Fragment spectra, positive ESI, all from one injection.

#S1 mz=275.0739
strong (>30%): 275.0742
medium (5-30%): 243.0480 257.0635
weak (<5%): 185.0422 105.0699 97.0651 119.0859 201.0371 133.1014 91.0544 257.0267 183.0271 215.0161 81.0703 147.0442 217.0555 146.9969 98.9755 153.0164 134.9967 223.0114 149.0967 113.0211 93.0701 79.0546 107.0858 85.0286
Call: Ion formula probably C9H16NaO8+. Confidence 0.51. Eluted at 2.8 min.
Assigned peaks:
- 79.0546: C6H7+
- 81.0703: C6H9+
- 85.0286: C4H5O2+
- 91.0544: C7H7+
- 93.0701: C7H9+
- 97.0651: C6H9O+
- 105.0699: C8H9+
- 113.0211: C3H6NaO3+
- 147.0442: C9H7O2+
- 153.0164: C5H6NaO4+
- 183.0271: C6H8NaO5+ (loss of C3H8O3)
- 185.0422: C6H10NaO5+ (loss of C3H6O3)
- 201.0371: C6H10NaO6+ (loss of C3H6O2)
- 215.0161: C6H8NaO7+ (loss of C3H8O)
- 243.0480: C8H12NaO7+ (loss of CH4O)
- 257.0635: C9H14NaO7+ (loss of H2O)
- 275.0742: C9H16NaO8+ (precursor)

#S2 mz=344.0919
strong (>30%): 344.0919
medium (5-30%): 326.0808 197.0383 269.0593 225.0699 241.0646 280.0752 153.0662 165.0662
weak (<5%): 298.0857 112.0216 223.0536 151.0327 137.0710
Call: Likely formula C13H17N3O6S ([M+H]+, ion C13H18N3O6S+). Confidence 0.72. Eluted at 2.7 min.
Assigned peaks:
- 112.0216: C5H6NS+
- 137.0710: C7H9N2O+
- 151.0327: C7H7N2S+
- 153.0662: C7H9N2O2+
- 165.0662: C8H9N2O2+
- 197.0383: C8H9N2O2S+
- 223.0536: C10H11N2O2S+
- 225.0699: C10H13N2O2S+
- 241.0646: C10H13N2O3S+
- 269.0593: C11H13N2O4S+ (loss of C2H5NO2)
- 280.0752: C12H14N3O3S+ (loss of CH2O2 + H2O)
- 298.0857: C12H16N3O4S+ (loss of CH2O2)
- 326.0808: C13H16N3O5S+ (loss of H2O)
- 344.0919: C13H18N3O6S+ (precursor)

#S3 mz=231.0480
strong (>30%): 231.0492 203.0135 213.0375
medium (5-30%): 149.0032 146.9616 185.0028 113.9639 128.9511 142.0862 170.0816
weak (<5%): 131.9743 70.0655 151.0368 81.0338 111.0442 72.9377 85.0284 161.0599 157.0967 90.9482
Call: Ion formula probably C7H12NaO7+. This scan alone may not settle the call. Eluted at 2.6 min.

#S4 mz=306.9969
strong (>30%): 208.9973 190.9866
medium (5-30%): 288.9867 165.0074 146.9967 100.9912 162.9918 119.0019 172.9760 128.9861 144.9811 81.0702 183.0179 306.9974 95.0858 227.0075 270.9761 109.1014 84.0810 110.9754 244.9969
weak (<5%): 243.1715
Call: Probably not a sample metabolite as such: calcium adduct ion, CaC8H11O10+. Confidence 0.92. Eluted at 2.6 min.

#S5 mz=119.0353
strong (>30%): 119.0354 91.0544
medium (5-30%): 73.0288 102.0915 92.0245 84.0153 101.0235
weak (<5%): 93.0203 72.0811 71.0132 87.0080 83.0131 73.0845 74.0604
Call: Ion formula C5H3N4+; adduct and structure open. This scan alone may not settle the call. Eluted at 2.5 min.

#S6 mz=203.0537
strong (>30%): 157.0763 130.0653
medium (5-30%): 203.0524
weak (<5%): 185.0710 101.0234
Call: Ion formula probably C6H12NaO6+. This scan alone may not settle the call. Much of the strong signal is not assigned to this ion. Eluted at 2.7 min.

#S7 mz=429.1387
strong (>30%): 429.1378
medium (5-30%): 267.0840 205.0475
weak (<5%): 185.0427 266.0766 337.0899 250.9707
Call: Tentatively COc1cc(C(O)C(O)CO)cc(OC)c1OC1OC(CO)C(O)C(O)C1O or a related isomer (C17H26O11, [M+Na]+). Confidence 0.69. Eluted at 2.5 min.
Chance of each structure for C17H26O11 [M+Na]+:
- 0.69 COc1cc(C(O)C(O)CO)cc(OC)c1OC1OC(CO)C(O)C(O)C1O
- 0.31 other
Assigned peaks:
- 185.0427: C6H10NaO5+
- 205.0475: C9H10NaO4+
- 266.0766: C11H15NaO6+•
- 267.0840: C11H16NaO6+
- 337.0899: C14H18NaO8+ (loss of C3H8O3)
- 429.1378: C17H26NaO11+ (precursor)

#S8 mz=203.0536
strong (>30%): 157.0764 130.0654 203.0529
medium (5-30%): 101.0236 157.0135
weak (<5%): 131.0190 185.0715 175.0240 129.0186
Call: By mass alone: 157.0764 C10H9N2+, 157.0135 C6H5O5+, 101.0236 C4H5O3+. Eluted at 2.6 min.

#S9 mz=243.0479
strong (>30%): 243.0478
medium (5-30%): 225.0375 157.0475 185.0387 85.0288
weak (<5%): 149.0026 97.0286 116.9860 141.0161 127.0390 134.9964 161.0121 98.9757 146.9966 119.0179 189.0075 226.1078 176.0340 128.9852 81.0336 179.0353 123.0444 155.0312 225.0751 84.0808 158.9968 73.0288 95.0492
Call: Ion formula probably C8H12NaO7+. This scan alone may not settle the call. Confidence 0.77. Eluted at 2.5 min.
Assigned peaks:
- 73.0288: C3H5O2+
- 81.0336: C5H5O+
- 85.0288: C4H5O2+
- 95.0492: C6H7O+
- 97.0286: C5H5O2+
- 123.0444: C7H7O2+
- 127.0390: C6H7O3+
- 141.0161: C4H6NaO4+
- 155.0312: C5H8NaO4+ (loss of C3H4O3)
- 157.0475: C5H10NaO4+ (loss of C3H2O3)
- 225.0375: C8H10NaO6+ (loss of H2O)
- 243.0478: C8H12NaO7+ (precursor)

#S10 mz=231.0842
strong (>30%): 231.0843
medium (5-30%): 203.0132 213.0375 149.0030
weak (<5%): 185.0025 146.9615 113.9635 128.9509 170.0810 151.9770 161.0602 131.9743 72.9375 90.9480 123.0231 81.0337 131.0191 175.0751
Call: Ion formula probably C8H16NaO6+. Eluted at 2.6 min.

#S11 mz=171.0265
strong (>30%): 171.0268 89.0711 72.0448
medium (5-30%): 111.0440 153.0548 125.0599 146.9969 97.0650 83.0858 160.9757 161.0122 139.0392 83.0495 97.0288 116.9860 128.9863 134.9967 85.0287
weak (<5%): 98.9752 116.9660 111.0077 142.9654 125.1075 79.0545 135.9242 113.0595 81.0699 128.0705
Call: Ion formula probably C5H8NaO5+. This scan alone may not settle the call. Much of the strong signal is not assigned to this ion. Eluted at 2.9 min.

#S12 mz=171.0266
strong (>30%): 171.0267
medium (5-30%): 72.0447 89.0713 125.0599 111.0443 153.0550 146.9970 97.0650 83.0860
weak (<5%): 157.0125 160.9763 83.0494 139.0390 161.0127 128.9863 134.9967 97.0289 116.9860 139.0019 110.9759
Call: Ion formula probably C5H8NaO5+. This scan alone may not settle the call. Eluted at 2.8 min.

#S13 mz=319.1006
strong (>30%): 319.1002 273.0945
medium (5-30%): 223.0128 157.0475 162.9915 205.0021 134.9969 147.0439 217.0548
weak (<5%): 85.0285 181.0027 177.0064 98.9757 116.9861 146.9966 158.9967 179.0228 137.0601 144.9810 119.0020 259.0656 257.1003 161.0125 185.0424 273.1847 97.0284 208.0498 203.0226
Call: Ion formula probably C11H20NaO9+. Confidence 0.57. Eluted at 2.8 min.
Assigned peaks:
- 85.0285: C4H5O2+
- 97.0284: C5H5O2+
- 137.0601: C8H9O2+
- 147.0439: C9H7O2+
- 157.0475: C5H10NaO4+
- 185.0424: C6H10NaO5+
- 217.0548: C5H13O9+
- 257.1003: C10H18NaO6+ (loss of CH2O3)
- 273.0945: C10H18NaO7+ (loss of CH2O2)
- 319.1002: C11H20NaO9+ (precursor)

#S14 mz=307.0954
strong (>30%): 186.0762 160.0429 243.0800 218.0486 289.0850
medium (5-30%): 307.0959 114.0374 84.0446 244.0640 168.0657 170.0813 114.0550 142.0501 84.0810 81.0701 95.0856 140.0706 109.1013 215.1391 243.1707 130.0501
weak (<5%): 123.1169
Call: Ion formula probably C11H19N2O6S+. Confidence 0.52. Eluted at 2.9 min.
Assigned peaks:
- 81.0701: C6H9+
- 84.0446: C4H6NO+
- 84.0810: C5H10N+
- 95.0856: C7H11+
- 109.1013: C8H13+
- 114.0374: C5H8NS+
- 114.0550: C5H8NO2+
- 123.1169: C9H15+
- 130.0501: C5H8NO3+
- 140.0706: C7H10NO2+
- 142.0501: C6H8NO3+
- 160.0429: C6H10NO2S+
- 168.0657: C8H10NO3+
- 170.0813: C8H12NO3+
- 186.0762: C8H12NO4+
- 215.1391: C10H19N2O3+ (loss of CO3S)
- 218.0486: C8H12NO4S+ (loss of C3H7NO2)
- 243.0800: C10H15N2O3S+ (loss of CH2O2 + H2O)
- 244.0640: C10H14NO4S+ (loss of CH5NO2)
- 289.0850: C11H17N2O5S+ (loss of H2O)
- 307.0959: C11H19N2O6S+ (precursor)

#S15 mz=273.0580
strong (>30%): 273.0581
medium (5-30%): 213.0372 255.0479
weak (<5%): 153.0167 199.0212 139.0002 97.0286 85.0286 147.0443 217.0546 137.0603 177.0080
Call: Likely formula C9H14O8 ([M+Na]+, ion C9H14NaO8+). Confidence 0.89. Eluted at 2.9 min.
Assigned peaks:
- 85.0286: C4H5O2+
- 97.0286: C5H5O2+
- 137.0603: C8H9O2+
- 139.0002: C4H4NaO4+
- 147.0443: C9H7O2+
- 153.0167: C5H6NaO4+
- 199.0212: C6H8NaO6+ (loss of C3H6O2)
- 213.0372: C7H10NaO6+ (loss of C2H4O2)
- 255.0479: C9H12NaO7+ (loss of H2O)
- 273.0581: C9H14NaO8+ (precursor)

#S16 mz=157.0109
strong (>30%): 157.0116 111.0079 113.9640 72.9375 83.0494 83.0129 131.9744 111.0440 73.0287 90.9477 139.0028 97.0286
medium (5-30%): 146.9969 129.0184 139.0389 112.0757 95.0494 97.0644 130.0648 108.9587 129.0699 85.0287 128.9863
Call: Ion formula probably C4H6NaO5+. This scan alone may not settle the call. Eluted at 2.4 min.

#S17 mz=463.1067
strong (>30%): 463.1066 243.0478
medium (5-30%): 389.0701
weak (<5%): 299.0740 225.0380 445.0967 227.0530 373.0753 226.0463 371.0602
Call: Ion formula probably C16H24NaO14+. Confidence 0.81. Eluted at 2.7 min.
Assigned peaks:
- 225.0380: C8H10NaO6+
- 227.0530: C8H12NaO6+
- 243.0478: C8H12NaO7+
- 299.0740: C11H16NaO8+
- 389.0701: C13H18NaO12+ (loss of C3H6O2)
- 445.0967: C16H22NaO13+ (loss of H2O)
- 463.1066: C16H24NaO14+ (precursor)

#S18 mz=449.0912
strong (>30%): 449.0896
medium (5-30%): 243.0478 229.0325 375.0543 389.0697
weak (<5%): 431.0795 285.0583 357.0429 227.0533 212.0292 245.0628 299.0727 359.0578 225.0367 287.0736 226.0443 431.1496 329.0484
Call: Ion formula probably C15H22NaO14+. Confidence 0.70. Eluted at 2.7 min.
Assigned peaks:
- 225.0367: C8H10NaO6+
- 227.0533: C8H12NaO6+
- 229.0325: C7H10NaO7+
- 243.0478: C8H12NaO7+
- 245.0628: C8H14NaO7+
- 285.0583: C10H14NaO8+
- 287.0736: C10H16NaO8+
- 299.0727: C11H16NaO8+
- 329.0484: C11H14NaO10+
- 357.0429: C12H14NaO11+ (loss of C3H8O3)
- 359.0578: C12H16NaO11+ (loss of C3H6O3)
- 375.0543: C12H16NaO12+ (loss of C3H6O2)
- 389.0697: C13H18NaO12+ (loss of C2H4O2)
- 431.0795: C15H20NaO13+ (loss of H2O)
- 449.0896: C15H22NaO14+ (precursor)

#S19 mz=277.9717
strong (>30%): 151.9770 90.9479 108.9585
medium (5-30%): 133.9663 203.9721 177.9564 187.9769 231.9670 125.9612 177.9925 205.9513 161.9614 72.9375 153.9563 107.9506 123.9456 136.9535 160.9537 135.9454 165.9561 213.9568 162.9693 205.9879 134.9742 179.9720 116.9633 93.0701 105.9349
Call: Reads as inorganic or metal-containing ion. Confidence 0.80. Eluted at 2.6 min.

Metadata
Source given for the study: Solanum lycopersicum
MS platform: Q Exactive
Preparation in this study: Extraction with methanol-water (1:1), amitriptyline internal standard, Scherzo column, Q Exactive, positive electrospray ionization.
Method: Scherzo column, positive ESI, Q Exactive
Extract: methanol-water (1:1)
Dataset: Tomato Endophyte Positive Mode
Tags: Tomato, Endophyte
Repository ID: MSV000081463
